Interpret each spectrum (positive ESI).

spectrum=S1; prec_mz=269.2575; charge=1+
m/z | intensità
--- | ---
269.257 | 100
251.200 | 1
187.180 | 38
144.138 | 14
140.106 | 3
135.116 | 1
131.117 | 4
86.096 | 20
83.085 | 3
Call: Peaks explained: 187.180 C10H23N2O+, 144.138 C8H18NO+, 131.117 C6H15N2O+, 86.096 C5H12N+. Ion formula probably C16H33N2O+. Estimated probability 0.79. Retention time: 530 s.
Possible structures for C16H32N2O [M+H]+ (probability): CCCCN=C(OC1CCCCC1)N(C)CCCC (in silico) (0.07); 1-cyclohexyl-3-nonylurea, CCCCCCCCCNC(=O)NC1CCCCC1 (0.05); none of these (0.88)

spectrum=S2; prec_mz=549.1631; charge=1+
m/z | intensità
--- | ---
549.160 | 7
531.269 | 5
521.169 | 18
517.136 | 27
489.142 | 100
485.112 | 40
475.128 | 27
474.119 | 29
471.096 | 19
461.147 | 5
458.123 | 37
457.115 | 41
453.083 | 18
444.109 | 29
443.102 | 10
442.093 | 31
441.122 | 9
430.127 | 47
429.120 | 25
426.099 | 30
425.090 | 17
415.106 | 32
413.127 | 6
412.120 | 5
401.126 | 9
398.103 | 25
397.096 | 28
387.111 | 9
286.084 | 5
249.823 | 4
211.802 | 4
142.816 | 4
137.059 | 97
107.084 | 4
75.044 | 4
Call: Mass differences fit CO to 521.169, CH4O to 517.136, C2H4O2 to 489.142. Candidate ion formulas, none certain: C32H25N2O7+ 0.22. Retention time: 532 s.

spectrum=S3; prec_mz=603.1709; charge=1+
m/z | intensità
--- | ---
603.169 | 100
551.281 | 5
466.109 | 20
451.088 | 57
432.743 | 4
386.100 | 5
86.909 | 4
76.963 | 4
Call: Candidate ion formulas, none certain: C26H35O14S+ 0.49. Retention time: 534 s.

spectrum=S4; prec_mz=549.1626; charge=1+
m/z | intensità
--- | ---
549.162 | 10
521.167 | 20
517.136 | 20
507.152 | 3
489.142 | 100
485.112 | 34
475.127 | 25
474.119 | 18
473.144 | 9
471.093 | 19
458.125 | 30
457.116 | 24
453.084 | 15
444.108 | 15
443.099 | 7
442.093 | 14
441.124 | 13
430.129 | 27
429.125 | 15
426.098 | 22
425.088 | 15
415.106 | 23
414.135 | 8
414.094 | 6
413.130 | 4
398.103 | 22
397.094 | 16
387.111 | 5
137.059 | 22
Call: Mass differences fit CO to 521.167, CH4O to 517.136, C2H4O2 to 489.142. Retention time: 563 s.

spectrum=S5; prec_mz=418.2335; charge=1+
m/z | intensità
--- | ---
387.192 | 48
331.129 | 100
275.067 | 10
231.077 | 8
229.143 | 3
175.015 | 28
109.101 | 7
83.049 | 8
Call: Mass differences fit CH5N to 387.192. Candidate ion formulas, none certain: C20H37NO6P+ 0.54. Top candidate: [M+H]+ of C20H36NO6P. Assuming C20H37NO6P+: main product ions: 387.192 C19H32O6P+, 331.129 C15H24O6P+, 175.015 C6H8O4P+. Retention time: 572 s.

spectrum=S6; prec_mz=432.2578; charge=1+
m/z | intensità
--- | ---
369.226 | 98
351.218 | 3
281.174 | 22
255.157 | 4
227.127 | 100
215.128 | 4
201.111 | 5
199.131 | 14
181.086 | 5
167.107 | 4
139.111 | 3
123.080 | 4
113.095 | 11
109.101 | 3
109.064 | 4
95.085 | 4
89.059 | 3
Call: Candidate ion formulas, none certain: C21H38NO8+ 0.80. Top candidate: [M+NH4]+ of C21H34O8. Assuming C21H38NO8+: main product ions: 369.226 C20H33O6+, 281.174 C16H25O4+, 227.127 C12H19O4+. Retention time: 575 s.

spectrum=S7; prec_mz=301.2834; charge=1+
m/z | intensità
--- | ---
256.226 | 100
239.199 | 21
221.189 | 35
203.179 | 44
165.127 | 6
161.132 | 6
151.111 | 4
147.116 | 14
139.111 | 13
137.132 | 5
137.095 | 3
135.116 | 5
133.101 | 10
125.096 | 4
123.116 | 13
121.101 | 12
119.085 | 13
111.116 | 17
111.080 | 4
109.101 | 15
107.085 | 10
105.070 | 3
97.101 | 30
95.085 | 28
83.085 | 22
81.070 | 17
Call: Mass differences fit C2H7N to 256.226. By mass alone: 111.116 C8H15+, 97.101 C7H13+, 95.085 C7H11+, 83.085 C6H11+, 81.070 C6H9+. Candidate ion formulas, none certain: C17H37N2O2+ 0.29. Retention time: 575 s.

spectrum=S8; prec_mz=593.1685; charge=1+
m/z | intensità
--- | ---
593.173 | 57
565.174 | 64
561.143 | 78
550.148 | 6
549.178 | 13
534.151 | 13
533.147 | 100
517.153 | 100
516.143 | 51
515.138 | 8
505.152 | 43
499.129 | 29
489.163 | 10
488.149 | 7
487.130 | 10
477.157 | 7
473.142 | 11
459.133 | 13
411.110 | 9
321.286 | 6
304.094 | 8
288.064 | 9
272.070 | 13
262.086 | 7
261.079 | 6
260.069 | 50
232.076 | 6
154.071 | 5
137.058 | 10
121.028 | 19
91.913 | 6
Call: Mass differences fit CO to 565.174, CH4O to 561.143, CO2 to 549.178, C2H4O2 to 533.147. Retention time: 578 s.

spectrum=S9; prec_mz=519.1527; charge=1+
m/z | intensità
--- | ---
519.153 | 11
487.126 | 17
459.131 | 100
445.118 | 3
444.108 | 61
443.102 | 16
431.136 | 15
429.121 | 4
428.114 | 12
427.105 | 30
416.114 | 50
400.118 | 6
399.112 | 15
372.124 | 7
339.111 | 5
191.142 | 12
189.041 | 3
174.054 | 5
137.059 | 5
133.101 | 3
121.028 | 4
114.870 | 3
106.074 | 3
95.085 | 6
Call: Mass differences fit CH4O to 487.126, C2H4O2 to 459.131. Peaks explained: 487.126 C30H19N2O5+, 459.131 C29H19N2O4+, 443.102 C28H15N2O4+, 427.105 C28H15N2O3+. Tentatively COC(=O)C(=Cc1ccc(O)cc1)c1[nH]c2ccccc2c1C1=C(C(=O)OC)c2c([nH]c3ccccc23)C1=O or a related isomer (C31H22N2O6, [M+H]+). Estimated probability 0.51. Retention time: 582 s.
Possible structures for C31H22N2O6 [M+H]+ (probability): COC(=O)C(=Cc1ccc(O)cc1)c1[nH]c2ccccc2c1C1=C(C(=O)OC)c2c([nH]c3ccccc23)C1=O (0.35); COC(=O)C(=Cc1ccc(O)c(OC)c1)c1[nH]c2ccccc2c1C1=C(C=O)c2c([nH]c3ccccc23)C1=O (in silico) (0.04); none of these (0.61)

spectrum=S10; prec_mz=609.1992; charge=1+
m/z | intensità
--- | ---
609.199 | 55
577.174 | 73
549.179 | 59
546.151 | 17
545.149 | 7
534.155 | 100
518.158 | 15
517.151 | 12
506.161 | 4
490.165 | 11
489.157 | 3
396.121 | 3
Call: Mass differences fit CH4O to 577.174, C2H4O2 to 549.179. Fragments: 577.174 C37H25N2O5+, 549.179 C36H25N2O4+, 518.158 C32H24NO6+, 517.151 C35H21N2O3+. Tentatively COC(c1ccc(O)cc1)C1(OC)C(=O)C(=C2C(=O)C(=Cc3ccc(O)cc3)c3[nH]c4ccccc4c32)c2c1[nH]c1ccccc21 (C38H28N2O6, [M+H]+). Estimated probability 0.66. Retention time: 591 s.
Possible structures for C38H28N2O6 [M+H]+ (probability): COC(c1ccc(O)cc1)C1(OC)C(=O)C(=C2C(=O)C(=Cc3ccc(O)cc3)c3[nH]c4ccccc4c32)c2c1[nH]c1ccccc21 (0.66); none of these (0.34)

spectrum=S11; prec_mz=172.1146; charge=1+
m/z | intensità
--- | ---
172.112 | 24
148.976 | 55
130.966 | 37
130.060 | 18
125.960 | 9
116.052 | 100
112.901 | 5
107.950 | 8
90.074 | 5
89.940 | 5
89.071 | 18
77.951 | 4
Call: Mass differences fit C4H8 to 116.052. Ion formula probably C9H18NS+. This spectrum alone may not be enough to confirm it. Retention time: 594 s.

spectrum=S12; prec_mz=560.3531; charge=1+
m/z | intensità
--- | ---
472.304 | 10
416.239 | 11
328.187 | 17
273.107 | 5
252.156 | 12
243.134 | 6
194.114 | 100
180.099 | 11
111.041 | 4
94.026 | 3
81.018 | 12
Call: Candidate ion formulas, none certain: C30H51NNaO7+ 0.42. Retention time: 610 s.

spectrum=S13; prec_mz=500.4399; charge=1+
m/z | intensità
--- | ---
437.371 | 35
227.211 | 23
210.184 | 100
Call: Candidate ion formulas, none certain: C28H58N3O4+ 0.24. Retention time: 614 s.

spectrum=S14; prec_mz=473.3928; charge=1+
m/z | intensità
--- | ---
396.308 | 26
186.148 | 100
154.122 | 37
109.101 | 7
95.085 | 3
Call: Assigned ions: 396.308 C23H42NO4+, 186.148 C10H20NO2+, 154.122 C9H16NO+. Ion formula probably C26H53N2O5+. Estimated probability 0.57. Retention time: 626 s.

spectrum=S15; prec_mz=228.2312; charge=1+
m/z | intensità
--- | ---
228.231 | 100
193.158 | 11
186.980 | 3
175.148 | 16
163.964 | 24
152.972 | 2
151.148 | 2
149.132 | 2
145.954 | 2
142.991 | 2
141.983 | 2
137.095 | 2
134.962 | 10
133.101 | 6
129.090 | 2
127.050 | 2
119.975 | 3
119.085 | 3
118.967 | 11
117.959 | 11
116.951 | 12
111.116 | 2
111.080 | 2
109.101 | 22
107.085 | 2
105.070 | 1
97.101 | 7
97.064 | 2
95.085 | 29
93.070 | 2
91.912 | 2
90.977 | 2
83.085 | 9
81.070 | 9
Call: Ion formula probably C14H30NO+. Retention time: 645 s.

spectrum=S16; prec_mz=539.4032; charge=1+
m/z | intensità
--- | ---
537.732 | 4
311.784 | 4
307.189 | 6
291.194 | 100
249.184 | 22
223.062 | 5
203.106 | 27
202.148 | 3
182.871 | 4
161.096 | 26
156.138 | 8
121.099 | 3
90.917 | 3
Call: Peaks explained: 291.194 C18H27O3+, 203.106 C13H15O2+, 161.096 C11H13O+. Ion formula probably C30H55N2O6+. Estimated probability 0.53. Retention time: 646 s.

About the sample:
Source given for the study: environmental samples
Instrument: Q Exactive
Sample: material: soil dissolved organic matter; extract: solid phase extraction (PPL), methanol; setting: Amazon rain-forest soil; method: C18 reverse phase, positive mode, Q Exactive
Dataset: Soil DOM
MassIVE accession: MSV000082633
